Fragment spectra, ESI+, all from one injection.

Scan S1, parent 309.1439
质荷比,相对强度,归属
138.0907,1.00,C8H12NO+
155.0335,0.12,C7H7O4+
232.0951,0.14,C13H14NO3+ (loss of C2H7NO2)
246.1109,0.21,C14H16NO3+ (loss of CH5NO2)
250.1060,0.15,C13H16NO4+ (loss of C2H5NO)
264.1223,0.25,C14H18NO4+ (loss of CH3NO)
277.9659,0.15,
278.0993,0.18,
292.1173,0.72,C15H18NO5+ (loss of NH3)
292.1540,0.19,
Best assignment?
C15H21N2O5+; most likely C15H20N2O5 as [M+H]+. No structure assigned. This scan alone may not settle the call. Confidence 0.72. It comes off at 3.6 min.
Possible structures for C15H20N2O5 [M+H]+ (probability): COC(=O)CC(N)C(=O)NC(Cc1ccccc1)C(=O)OC, p=10% | other, p=90%

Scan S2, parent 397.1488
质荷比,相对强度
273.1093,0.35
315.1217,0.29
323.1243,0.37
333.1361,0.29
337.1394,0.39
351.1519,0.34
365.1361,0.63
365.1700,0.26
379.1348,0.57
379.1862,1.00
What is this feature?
Formula: undetermined. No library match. It comes off at 4.2 min.

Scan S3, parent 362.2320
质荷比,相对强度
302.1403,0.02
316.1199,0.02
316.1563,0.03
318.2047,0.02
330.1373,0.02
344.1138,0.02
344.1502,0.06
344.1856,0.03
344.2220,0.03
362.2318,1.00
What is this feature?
Composition C21H32NO4+; not identified further. This scan alone may not settle the call. It comes off at 4.1 min.

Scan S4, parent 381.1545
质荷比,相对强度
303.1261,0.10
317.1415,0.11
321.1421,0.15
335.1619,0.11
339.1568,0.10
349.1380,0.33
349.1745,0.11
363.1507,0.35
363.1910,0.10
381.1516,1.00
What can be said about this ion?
Ion formula probably C19H25O8+. This scan alone may not settle the call. It comes off at 3.9 min.

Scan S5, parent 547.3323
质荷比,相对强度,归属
87.0431,0.09,C4H7O2+
89.0592,1.00,C4H9O2+ from *CCOCCO
133.0853,0.64,C6H13O3+ from *CCOCCOCCO
177.1108,0.15,C8H17O4+ from *CCOCCOCCOCCO
243.0962,0.09,
313.9367,0.13,
365.0994,0.14,
487.1748,0.17,
501.1748,0.10,
529.1910,0.30,
Which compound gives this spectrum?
[M+H]+ of C24H50O13, probably dodecaethylene glycol, OCCOCCOCCOCCOCCOCCOCCOCCOCCOCCOCCOCCO. Confidence 0.81. It comes off at 4.0 min.
Possible structures for C24H50O13 [M+H]+ (probability): dodecaethylene glycol, OCCOCCOCCOCCOCCOCCOCCOCCOCCOCCOCCOCCO, p=81% | other, p=19%

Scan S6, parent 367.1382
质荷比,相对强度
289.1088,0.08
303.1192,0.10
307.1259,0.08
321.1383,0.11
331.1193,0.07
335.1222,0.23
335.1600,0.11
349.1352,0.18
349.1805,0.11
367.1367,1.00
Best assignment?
Composition C18H23O8+; not identified further. This scan alone may not settle the call. It comes off at 4.1 min.

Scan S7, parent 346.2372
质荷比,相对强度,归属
171.1159,0.01,C13H15+
190.1220,0.01,C12H16NO+
245.1767,0.03,C16H23NO+•
328.1293,0.01,
329.1391,0.01,
346.2357,1.00,precursor
What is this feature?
Ion formula probably C21H32NO3+. Confidence 0.68. It comes off at 4.1 min.

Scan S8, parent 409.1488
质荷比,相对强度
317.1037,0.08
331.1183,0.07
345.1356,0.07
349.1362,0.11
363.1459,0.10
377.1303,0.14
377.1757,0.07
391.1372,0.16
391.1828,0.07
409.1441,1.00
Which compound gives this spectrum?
Losses from the precursor: H2O to 391.1372. Formula: undetermined. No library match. It comes off at 4.2 min.

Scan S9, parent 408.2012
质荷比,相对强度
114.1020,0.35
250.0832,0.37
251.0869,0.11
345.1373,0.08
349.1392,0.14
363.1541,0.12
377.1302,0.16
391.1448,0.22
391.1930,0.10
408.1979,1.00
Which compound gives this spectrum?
Small ions: 114.1020 C5H12N3+. Formula: undetermined. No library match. It comes off at 3.6 min.

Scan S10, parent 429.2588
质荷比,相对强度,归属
166.0860,0.13,C9H12NO2+
184.0972,0.06,
192.1385,0.07,
202.1078,0.07,
357.2174,0.06,
375.2271,0.25,C21H31N2O4+ (loss of 3 H2O)
382.2203,0.11,C20H32NO6+ (loss of CH5NO)
393.2371,0.66,C21H33N2O5+ (loss of 2 H2O)
394.2239,0.06,
411.2475,1.00,C21H35N2O6+ (loss of H2O)
What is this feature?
C21H37N2O7+; most likely C21H36N2O7 as [M+H]+. No structure assigned. Confidence 0.87. It comes off at 3.6 min.

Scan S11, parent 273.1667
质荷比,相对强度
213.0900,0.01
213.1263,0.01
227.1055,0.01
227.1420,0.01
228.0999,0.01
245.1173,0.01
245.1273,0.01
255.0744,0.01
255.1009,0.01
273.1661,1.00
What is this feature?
Composition C12H26NaO5+; not identified further. This ion alone may not settle the call. It comes off at 4.2 min.

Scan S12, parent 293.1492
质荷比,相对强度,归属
124.0750,0.11,C7H10NO+
171.1200,0.05,
248.1270,0.07,C14H18NO3+ (loss of CH3NO)
261.1227,0.05,C14H17N2O3+ (loss of CH4O)
265.1243,0.02,
265.1537,0.02,C14H21N2O3+ (loss of CO)
275.1006,0.03,
275.1367,0.07,
276.1216,0.05,C15H18NO4+ (loss of NH3)
293.1477,1.00,precursor
Best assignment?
C15H21N2O4+; most likely C15H20N2O4 as [M+H]+. No structure assigned. Confidence 0.82. It comes off at 3.5 min.
Possible structures for C15H20N2O4 [M+H]+ (probability): Epiderstatin, CC1CC(C)C(O)=NC1=CC(=O)CC1CC(=O)N=C(O)C1, p=34% | Bripiodionen, CC(C)C1OC(=C2C(=O)C(CC(N)=O)N=C2O)C=CC1C, p=9% | CC1CC(C)C(O)=C(C(=N)CC2CC(=O)NC(=O)C2)C1=O, p=4% | other, p=53%

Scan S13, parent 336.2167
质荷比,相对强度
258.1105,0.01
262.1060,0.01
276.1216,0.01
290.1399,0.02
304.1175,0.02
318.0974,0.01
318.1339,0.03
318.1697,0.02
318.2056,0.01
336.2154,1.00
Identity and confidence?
Probably not a sample metabolite as such: calcium adduct ion, CaC13H34N3O4+. Confidence 0.58. It comes off at 4.0 min.

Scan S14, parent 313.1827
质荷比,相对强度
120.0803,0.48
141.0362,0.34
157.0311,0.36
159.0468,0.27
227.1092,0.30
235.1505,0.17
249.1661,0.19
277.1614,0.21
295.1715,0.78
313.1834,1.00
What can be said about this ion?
Losses from the precursor: H2O to 295.1715, 2 H2O to 277.1614, CH2O2 + H2O to 249.1661. Formula: undetermined. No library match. It comes off at 3.9 min.

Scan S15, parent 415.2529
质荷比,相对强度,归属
89.0591,1.00,C4H9O2+
133.0853,0.77,C6H13O3+
177.1112,0.11,C8H17O4+
272.0574,0.13,
323.1275,0.08,
337.1419,0.07,
351.1207,0.07,
369.1332,0.11,
397.1294,0.12,
397.1764,0.12,
Annotation?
[M+H]+ of C18H38O10; best candidate, uncertain: Nonaethylene glycol, OCCOCCOCCOCCOCCOCCOCCOCCOCCO. Confidence 0.58. It comes off at 3.5 min.
Possible structures for C18H38O10 [M+H]+ (probability): Nonaethylene glycol, OCCOCCOCCOCCOCCOCCOCCOCCOCCO, p=58% | other, p=42%

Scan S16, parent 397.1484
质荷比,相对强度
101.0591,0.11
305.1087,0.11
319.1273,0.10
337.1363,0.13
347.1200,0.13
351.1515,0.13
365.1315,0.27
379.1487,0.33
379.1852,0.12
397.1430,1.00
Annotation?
Reads as metal adduct ion. This scan alone may not settle the call. Confidence 0.52. It comes off at 3.7 min.

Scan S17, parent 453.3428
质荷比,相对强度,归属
156.1012,0.03,C8H14NO2+
209.1637,0.12,C12H21N2O+
210.1480,0.12,C12H20NO2+
226.1908,0.06,C12H24N3O+
326.2790,0.07,C18H36N3O2+
336.2268,0.12,C18H30N3O3+
379.1478,0.03,
435.1761,0.04,
435.3311,0.47,C24H43N4O3+ (loss of H2O)
453.3413,1.00,precursor
Best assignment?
[M+H]+ of C24H44N4O4; best candidate, uncertain: O=C1CCCCC(=O)NCCCCCCNC(=O)CCCCC(=O)NCCCCCCN1. Confidence 0.60. It comes off at 4.2 min.
Possible structures for C24H44N4O4 [M+H]+ (probability): O=C1CCCCC(=O)NCCCCCCNC(=O)CCCCC(=O)NCCCCCCN1, p=60% | O=C1CCCCCNC(=O)CCCCCNC(=O)CCCCCNC(=O)CCCCCN1, p=8% | other, p=32%

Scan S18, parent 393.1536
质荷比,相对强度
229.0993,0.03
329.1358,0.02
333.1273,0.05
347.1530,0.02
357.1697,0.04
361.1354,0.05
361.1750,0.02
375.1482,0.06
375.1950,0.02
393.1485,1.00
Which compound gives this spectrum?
Losses from the precursor: CH2O2 + H2O to 329.1358. Formula: undetermined. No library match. It comes off at 4.1 min.

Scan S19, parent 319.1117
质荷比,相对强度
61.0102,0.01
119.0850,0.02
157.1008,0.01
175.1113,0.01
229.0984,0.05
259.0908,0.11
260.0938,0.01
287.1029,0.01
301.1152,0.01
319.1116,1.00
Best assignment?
Losses from the precursor: C2H4O2 to 259.0908. Small ions: 157.1008 C12H13+, 119.0850 C9H11+. Formula: undetermined. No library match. It comes off at 4.0 min.

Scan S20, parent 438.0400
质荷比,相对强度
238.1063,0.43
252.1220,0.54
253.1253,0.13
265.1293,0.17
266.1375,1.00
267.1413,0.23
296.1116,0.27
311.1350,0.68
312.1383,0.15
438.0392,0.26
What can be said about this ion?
Formula: undetermined. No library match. It comes off at 3.7 min.

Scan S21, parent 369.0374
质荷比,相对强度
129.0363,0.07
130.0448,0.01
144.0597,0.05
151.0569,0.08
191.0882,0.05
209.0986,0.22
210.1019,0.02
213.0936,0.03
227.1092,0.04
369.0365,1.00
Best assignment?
Tentative formulas, best first: C16H18O4PS2+ 0.34. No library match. It comes off at 3.8 min.

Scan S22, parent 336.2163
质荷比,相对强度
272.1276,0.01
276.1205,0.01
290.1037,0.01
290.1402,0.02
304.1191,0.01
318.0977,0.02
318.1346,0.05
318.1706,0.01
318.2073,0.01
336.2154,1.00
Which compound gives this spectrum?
Probably not a sample metabolite as such: calcium adduct ion, CaC13H34N3O4+. Confidence 0.58. It comes off at 3.6 min.

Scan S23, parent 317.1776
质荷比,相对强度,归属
81.0694,0.02,C6H9+
93.0693,0.02,C7H9+
95.0850,0.03,C7H11+
121.0643,0.02,C8H9O+
123.1163,0.05,C9H15+
163.0748,0.03,C10H11O2+
173.1319,0.05,C13H17+
181.0852,0.04,C10H13O3+
229.0883,0.03,C11H17O3S+ (loss of C5H12O)
317.1771,1.00,precursor
Which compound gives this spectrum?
Ion formula probably C16H29O4S+. This ion alone may not settle the call. Confidence 0.74. It comes off at 3.8 min.

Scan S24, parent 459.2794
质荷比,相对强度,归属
87.0433,0.06,C4H7O2+
89.0591,1.00,C4H9O2+
107.0694,0.06,C4H11O3+
133.0853,0.80,C6H13O3+
177.1113,0.10,C8H17O4+
395.1497,0.06,
413.1223,0.05,
413.1622,0.05,
427.1456,0.07,
441.1605,0.18,
What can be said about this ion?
[M+H]+ of C20H42O11; best candidate, uncertain: decaethylene glycol, OCCOCCOCCOCCOCCOCCOCCOCCOCCOCCO. Confidence 0.52. It comes off at 3.7 min.
Possible structures for C20H42O11 [M+H]+ (probability): decaethylene glycol, OCCOCCOCCOCCOCCOCCOCCOCCOCCOCCO, p=52% | other, p=48%

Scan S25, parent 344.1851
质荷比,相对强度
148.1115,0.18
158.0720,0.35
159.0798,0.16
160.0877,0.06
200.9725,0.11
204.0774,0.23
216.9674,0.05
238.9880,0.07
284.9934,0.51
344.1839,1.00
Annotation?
Small ions: 148.1115 C10H14N+. Formula: undetermined. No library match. It comes off at 3.6 min.

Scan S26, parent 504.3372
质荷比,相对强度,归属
87.0434,0.07,C4H7O2+
89.0591,0.92,C4H9O2+
107.0699,0.06,C4H11O3+
133.0853,1.00,C6H13O3+
177.1116,0.29,C8H17O4+
221.1382,0.04,C10H21O5+
459.2764,0.04,
468.1637,0.04,
472.1649,0.06,
486.1803,0.08,
Best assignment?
[M+NH4]+ of C22H46O11; best candidate, uncertain: CCOCCOCCOCCOCCOCCOCCOCCOCCOCCOCCO. Confidence 0.62. It comes off at 3.7 min.
Possible structures for C22H46O11 [M+NH4]+ (probability): CCOCCOCCOCCOCCOCCOCCOCCOCCOCCOCCO, p=62% | OCCOCCOCCOCCOCCCCOCCOCCOCCOCCOCCO, p=3% | other, p=35%

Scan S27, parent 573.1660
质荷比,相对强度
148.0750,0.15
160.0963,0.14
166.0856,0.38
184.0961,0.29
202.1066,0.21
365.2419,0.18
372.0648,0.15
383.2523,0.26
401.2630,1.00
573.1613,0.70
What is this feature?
Small ions: 166.0856 C9H12NO2+, 160.0963 C7H14NO3+. Formula: undetermined. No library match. It comes off at 3.9 min.

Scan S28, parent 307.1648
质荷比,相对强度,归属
247.1060,0.02,C13H15N2O3+ (loss of C3H8O)
257.0914,0.03,
261.1208,0.03,
262.1067,0.05,C14H16NO4+ (loss of C2H7N)
275.1015,0.04,
275.1381,0.06,C15H19N2O3+ (loss of CH4O)
289.1169,0.09,
289.1534,0.18,C16H21N2O3+ (loss of H2O)
290.1017,0.02,
307.1645,1.00,precursor
What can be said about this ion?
C16H23N2O4+; most likely C16H22N2O4 as [M+H]+. No structure assigned. This scan alone may not settle the call. Confidence 0.73. It comes off at 3.5 min.

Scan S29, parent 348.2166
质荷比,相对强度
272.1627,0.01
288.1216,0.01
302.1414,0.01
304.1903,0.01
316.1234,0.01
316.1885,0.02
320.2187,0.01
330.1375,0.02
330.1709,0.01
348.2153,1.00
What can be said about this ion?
Ion formula probably C20H30NO4+. It comes off at 3.9 min.

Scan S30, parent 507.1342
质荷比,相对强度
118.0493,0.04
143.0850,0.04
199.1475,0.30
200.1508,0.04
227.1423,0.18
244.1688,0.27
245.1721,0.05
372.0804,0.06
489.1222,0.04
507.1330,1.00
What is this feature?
Losses from the precursor: H2O to 489.1222. Small ions: 143.0850 C11H11+, 118.0493 C4H8NO3+. Formula: undetermined. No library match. It comes off at 4.0 min.

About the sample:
Source given for the study: environmental samples
Mass spectrometer: LTQ Orbitrap Elite
Material: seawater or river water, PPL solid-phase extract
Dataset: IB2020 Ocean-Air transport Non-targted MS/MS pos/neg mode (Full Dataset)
